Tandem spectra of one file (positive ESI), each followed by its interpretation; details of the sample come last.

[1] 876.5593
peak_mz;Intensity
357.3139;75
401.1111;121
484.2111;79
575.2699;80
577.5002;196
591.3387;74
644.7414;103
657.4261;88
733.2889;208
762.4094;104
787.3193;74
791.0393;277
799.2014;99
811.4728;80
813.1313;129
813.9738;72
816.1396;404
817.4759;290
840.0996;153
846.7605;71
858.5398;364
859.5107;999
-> Tentative composition C45H83NO13P+. A better scan would help confirm this. Much of the strong signal is not assigned to this ion. RT = 14.9 min

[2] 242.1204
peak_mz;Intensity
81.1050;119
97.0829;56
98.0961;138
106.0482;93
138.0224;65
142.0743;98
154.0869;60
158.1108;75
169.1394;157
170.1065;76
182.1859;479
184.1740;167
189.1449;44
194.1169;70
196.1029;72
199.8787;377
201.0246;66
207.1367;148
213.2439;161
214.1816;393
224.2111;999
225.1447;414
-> By mass alone: 154.0869 C8H12NO2+, 98.0961 C6H12N+. No formula scored well. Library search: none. RT = 15.2 min

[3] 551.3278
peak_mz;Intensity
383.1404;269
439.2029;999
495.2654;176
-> [M+H]+ of C34H47O4P; best candidate, uncertain: bis(2,4-ditert-butylphenyl) phenyl phosphate, CC(C)(C)c1ccc(OP(=O)(Oc2ccccc2)Oc2ccc(C(C)(C)C)cc2C(C)(C)C)c(C(C)(C)C)c1. Class: Organic phosphoric acids and derivatives. (p = 0.55). RT = 15.1 min.
Peak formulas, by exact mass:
- 495.2654 C30H40O4P+ (loss of C4H8)
- 439.2029 C26H32O4P+
- 383.1404 C22H24O4P+
Candidates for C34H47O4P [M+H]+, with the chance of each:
- bis(2,4-ditert-butylphenyl) phenyl phosphate, CC(C)(C)c1ccc(OP(=O)(Oc2ccccc2)Oc2ccc(C(C)(C)C)cc2C(C)(C)C)c(C(C)(C)C)c1: 0.55
- other: 0.45

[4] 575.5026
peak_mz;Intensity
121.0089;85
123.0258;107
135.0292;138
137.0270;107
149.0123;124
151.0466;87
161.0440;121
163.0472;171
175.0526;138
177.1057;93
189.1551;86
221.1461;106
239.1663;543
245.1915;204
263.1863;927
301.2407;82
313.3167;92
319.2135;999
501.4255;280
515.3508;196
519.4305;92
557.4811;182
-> The ion is C37H67O4+. A better scan would help confirm this. Much of the strong signal is not assigned to this ion. RT = 15.1 min

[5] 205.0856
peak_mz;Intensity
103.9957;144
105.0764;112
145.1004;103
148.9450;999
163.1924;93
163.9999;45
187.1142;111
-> Tentative composition C12H13O3+. A better scan would help confirm this. Much of the strong signal is not assigned to this ion. RT = 15.0 min

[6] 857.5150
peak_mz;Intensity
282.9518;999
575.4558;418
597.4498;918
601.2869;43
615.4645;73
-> The ion is C43H79NaO13P+. Class: Glycerophospholipids. A better scan would help confirm this. (p = 0.96). RT = 15.2 min

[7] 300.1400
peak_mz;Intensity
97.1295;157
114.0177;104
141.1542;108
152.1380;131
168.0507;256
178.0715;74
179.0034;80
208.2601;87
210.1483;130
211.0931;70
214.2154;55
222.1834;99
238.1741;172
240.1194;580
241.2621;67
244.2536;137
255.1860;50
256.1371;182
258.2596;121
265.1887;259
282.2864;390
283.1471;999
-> Precursor loses C2H4O2 to 240.1194. No formula scored well. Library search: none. RT = 15.1 min

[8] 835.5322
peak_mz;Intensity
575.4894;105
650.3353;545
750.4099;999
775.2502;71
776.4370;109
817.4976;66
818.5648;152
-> Tentative composition C48H76NaO10+. A better scan would help confirm this. Much of the strong signal is not assigned to this ion. RT = 15.2 min

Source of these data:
Organism or sample type: Homo sapiens
Acquired on: LTQ Velos ETD
Preparation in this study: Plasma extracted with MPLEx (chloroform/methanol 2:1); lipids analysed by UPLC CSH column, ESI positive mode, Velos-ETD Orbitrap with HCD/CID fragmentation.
Method: LC-MS/MS lipidomics, positive mode
Clinical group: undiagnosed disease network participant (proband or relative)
Material: blood plasma
Project: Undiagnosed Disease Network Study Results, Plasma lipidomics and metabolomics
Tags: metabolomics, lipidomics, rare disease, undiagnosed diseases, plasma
